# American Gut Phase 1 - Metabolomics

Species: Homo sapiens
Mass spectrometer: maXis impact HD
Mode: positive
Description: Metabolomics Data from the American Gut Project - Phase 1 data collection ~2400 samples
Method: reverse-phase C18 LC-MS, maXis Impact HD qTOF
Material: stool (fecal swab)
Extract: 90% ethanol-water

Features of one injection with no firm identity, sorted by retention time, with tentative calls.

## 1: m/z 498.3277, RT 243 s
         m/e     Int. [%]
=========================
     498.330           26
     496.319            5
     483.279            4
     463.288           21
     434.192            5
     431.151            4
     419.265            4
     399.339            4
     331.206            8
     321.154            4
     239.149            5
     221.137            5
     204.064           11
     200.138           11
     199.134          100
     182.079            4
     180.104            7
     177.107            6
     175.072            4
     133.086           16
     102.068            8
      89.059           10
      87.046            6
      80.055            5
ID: Best ion formula, uncertain: C23H48NO10+. This scan alone may not settle the call.

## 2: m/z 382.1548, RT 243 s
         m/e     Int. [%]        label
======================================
     382.153           92 C16H24N5O4S+ precursor
     251.117           11
     250.112           97 C11H16N5S+ (*n1cnc2c(NCC=C(C)C)nc(SC)nc21)
     195.052            6
     194.050           22 C7H8N5S+ (C9H16O4 lost)
     184.048            5
     183.053           11
     182.049          100   C6H8N5S+
     165.024            7
ID: [M+H]+ of C16H23N5O4S, probably CSc1nc(NCC=C(C)C)c2ncn(C3OC(CO)C(O)C3O)c2n1. Likely class: Purine nucleosides. (p = 0.75).
Possible structures for C16H23N5O4S [M+H]+ (probability): CSc1nc(NCC=C(C)C)c2ncn(C3OC(CO)C(O)C3O)c2n1: 0.75 | something else: 0.25

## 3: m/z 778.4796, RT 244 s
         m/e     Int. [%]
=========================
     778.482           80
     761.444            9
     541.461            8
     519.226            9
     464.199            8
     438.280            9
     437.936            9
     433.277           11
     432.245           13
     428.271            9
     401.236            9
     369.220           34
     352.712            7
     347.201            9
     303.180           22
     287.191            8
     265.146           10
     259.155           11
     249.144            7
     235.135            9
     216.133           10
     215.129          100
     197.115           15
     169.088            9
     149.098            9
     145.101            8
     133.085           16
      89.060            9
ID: The ion is C35H72NO17+. This scan alone may not settle the call.

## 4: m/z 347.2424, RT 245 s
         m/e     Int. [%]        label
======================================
     312.226           10
     311.221           43 C18H31O4+ (2 H2O lost)
     294.216           24
     293.211          100 C18H29O3+ (3 H2O lost)
     276.206            7
     275.200           36 C18H27O2+ (H8O4 lost)
     265.213            7
     247.207            5
     173.125            6
     159.117            4 C12H15+ (C6H20O6 lost)
     155.111            4
     149.098            5
     147.117            6    C11H15+
     145.101            4    C11H13+
     131.084            4
     121.101            6     C9H13+
     119.087            4
     109.101           10     C8H13+
     107.086            4     C8H11+
      95.085            7     C7H11+
ID: Likely formula C18H34O6 ([M+H]+, ion C18H35O6+). Likely class: Fatty Acyls. (p = 0.94).
Possible structures for C18H34O6 [M+H]+ (probability): Phloionic acid, O=C(O)CCCCCCCC(O)C(O)CCCCCCCC(=O)O: 0.30 | something else: 0.70

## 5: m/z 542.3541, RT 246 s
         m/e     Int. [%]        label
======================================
     542.356           25 C25H52NO11+ precursor
     508.316           10
     507.312           18
     435.226            5
     429.223            5
     331.213            5
     297.161            4
     281.176            8
     271.144            4
     269.126            4
     243.155            6
     229.152            5
     219.123            5  C10H19O5+
     200.136           17
     199.133          100  C11H19O3+
     182.061            5   C12H8NO+
     177.113           11   C8H17O4+
     162.092            4  C10H12NO+
     133.086            9   C6H13O3+
      89.058            9
ID: Best ion formula, uncertain: C25H52NO11+. (p = 0.70)

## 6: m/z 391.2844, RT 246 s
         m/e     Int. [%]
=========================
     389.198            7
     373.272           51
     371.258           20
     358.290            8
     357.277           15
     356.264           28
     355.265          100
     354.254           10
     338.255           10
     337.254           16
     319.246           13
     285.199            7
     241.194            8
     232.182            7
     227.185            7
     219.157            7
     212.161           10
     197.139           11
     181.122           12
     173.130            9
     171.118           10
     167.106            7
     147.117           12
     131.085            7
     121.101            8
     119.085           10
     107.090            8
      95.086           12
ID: The ion is C24H39O4+.

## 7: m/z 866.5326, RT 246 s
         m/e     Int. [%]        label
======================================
     866.533           53 C39H80NO19+ precursor
     864.463            7
     787.205           10
     538.662            6
     459.215            7  C29H31O5+
     391.226            6  C26H31O3+
     373.275           12  C27H35N+•
     358.289            8
     357.281            9
     356.264            6
     355.263           12  C24H35O2+
     347.212            8
     343.166            9
     283.161            7
     267.162            6
     259.162           10
     241.141            7
     215.128          100  C11H19O4+
     197.116            9
     195.106            7
     169.086           10   C9H13O3+
     151.073           12
     141.096            7
     131.070            7   C6H11O3+
     127.074            9
     121.064            9     C8H9O+
      89.059           11    C4H9O2+
      81.033            9     C5H5O+
ID: Likely formula C39H76O19 ([M+NH4]+, ion C39H80NO19+). This scan alone may not settle the call. (p = 0.89).
Possible structures for C39H76O19 [M+NH4]+ (probability): O=C(O)CCCCCCCC(=O)OCCOCCOCCOCCOCCOCCOCCOCCOCCOCCOCCOCCOCCOCCOCCO (in silico): 0.17 | something else: 0.83

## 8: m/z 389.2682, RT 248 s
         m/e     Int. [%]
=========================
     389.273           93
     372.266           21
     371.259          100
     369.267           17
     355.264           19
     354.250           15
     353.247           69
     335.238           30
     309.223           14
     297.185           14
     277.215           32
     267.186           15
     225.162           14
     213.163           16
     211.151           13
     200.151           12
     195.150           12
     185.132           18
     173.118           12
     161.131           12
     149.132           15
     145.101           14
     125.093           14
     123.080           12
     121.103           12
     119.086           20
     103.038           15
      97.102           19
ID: Losses from the precursor: H2O to 371.259, 2 H2O to 353.247, 3 H2O to 335.238. By mass alone: 145.101 C11H13+, 123.080 C8H11O+, 119.086 C9H11+.

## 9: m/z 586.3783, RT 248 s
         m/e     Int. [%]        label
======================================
     586.375           26 C27H56NO12+ precursor
     583.316            5
     552.356            4
     551.339           12
     511.221            6
     465.225            5
     464.215            5
     450.201            5
     343.164            8
     200.135            7
     199.133          100  C11H19O3+
     155.107            4   C9H15O2+
     144.076            4
     133.084            9
     124.081            4
      89.060           11    C4H9O2+
      87.045            4
ID: Likely formula C27H52O12 ([M+NH4]+, ion C27H56NO12+). This scan alone may not settle the call. (p = 0.71)

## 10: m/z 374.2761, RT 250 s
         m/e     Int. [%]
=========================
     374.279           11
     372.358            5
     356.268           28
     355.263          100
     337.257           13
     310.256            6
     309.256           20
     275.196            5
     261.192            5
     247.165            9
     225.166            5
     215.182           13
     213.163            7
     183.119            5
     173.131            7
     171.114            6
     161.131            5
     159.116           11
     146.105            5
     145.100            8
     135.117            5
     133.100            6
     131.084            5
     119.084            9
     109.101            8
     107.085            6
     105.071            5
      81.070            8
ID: By mass alone: 159.116 C12H15+, 109.101 C8H13+, 107.085 C8H11+, 81.070 C6H9+.

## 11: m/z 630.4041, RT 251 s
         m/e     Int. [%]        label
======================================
     630.404           63 C29H60NO13+ precursor
     628.682            5
     628.315            5
     596.378            4
     595.373           12
     493.292            4
     401.204            4
     401.175            5
     398.263            5
     385.091            5
     375.249            4
     361.214            4
     357.280            5
     355.654            4
     353.178            4
     327.198            6
     298.679            5
     293.822            5
     288.116            6
     264.127            5
     200.137           18
     199.133          100  C11H19O3+
     196.128            5
     177.109           14
     168.099            5
     149.129            4
     133.087           26   C6H13O3+
      89.060           14    C4H9O2+
ID: Likely formula C29H56O13 ([M+NH4]+, ion C29H60NO13+). This scan alone may not settle the call. (p = 0.76)

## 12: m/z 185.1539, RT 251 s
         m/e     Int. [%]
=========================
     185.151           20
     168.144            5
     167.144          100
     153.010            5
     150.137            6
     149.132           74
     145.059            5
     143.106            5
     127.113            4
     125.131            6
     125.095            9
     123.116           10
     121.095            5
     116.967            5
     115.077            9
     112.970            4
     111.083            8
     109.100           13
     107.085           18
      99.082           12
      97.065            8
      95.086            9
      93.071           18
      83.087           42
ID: The ion is C11H21O2+. This scan alone may not settle the call.

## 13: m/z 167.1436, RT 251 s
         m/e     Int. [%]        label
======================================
     167.144          100 C11H19O+ precursor
     149.132           53 C11H17+ (H2O lost)
     149.097            5
     143.975            4
     125.132           11 C9H17+ (C2H2O lost)
     125.089            4
     119.001            3
     111.080            4 C7H11O+ (C4H8 lost)
     109.103            4
     107.087           14 C8H11+ (C3H8O lost)
     107.069            6
      97.030            4
      95.085            5
      94.074            5
      93.069            5 C7H9+ (C4H10O lost)
      84.962            4
      83.084            4
      81.067            5
ID: Likely formula C11H18O ([M+H]+, ion C11H19O+). This scan alone may not settle the call. (p = 0.81)

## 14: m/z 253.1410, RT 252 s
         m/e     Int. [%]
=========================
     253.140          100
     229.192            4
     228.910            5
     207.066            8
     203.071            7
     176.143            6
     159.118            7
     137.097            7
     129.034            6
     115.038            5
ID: Best ion formula, uncertain: C12H22NaO4+. Another ion of the same compound would help confirm this.

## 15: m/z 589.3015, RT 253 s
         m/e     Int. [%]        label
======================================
     589.302          100 C33H41N4O6+ precursor
     587.284            3
     467.239            2
     466.228           15
     465.226           33 C26H31N3O5+•
     464.218           36 C26H30N3O5+ (C7H11NO lost)
     422.240            3
     421.236            8 C25H31N3O3+•
     407.220            3
     406.212           11 C24H28N3O3+ (C9H13NO3 lost)
     405.208            3
     392.198            7 C23H26N3O3+ (C10H15NO3 lost)
     349.209            2
     348.208           11 C22H26N3O+
     347.192            5
     346.191           17 C22H24N3O+
     345.185            2  C24H25O2+
     344.172            2
     343.165            3 C19H23N2O4+
     334.189            4 C18H26N2O4+•
     333.182           14 C18H25N2O4+
     332.176            4 C21H22N3O+
     319.158            2
     318.157            3
     303.172            2
     299.142            4 C20H17N3+•
     211.124            2  C14H15N2+
     114.062            2
ID: Likely formula C33H40N4O6 ([M+H]+, ion C33H41N4O6+). (p = 0.84).
Possible structures for C33H40N4O6 [M+H]+ (probability): CC=C1C(=CC2=NC(=Cc3[nH]c(CC4NC(=O)C(CC)=C4C)c(C)c3CCC(=O)O)C(CCC(=O)O)=C2C)NC(=O)C1C (in silico): 0.13 | something else: 0.87
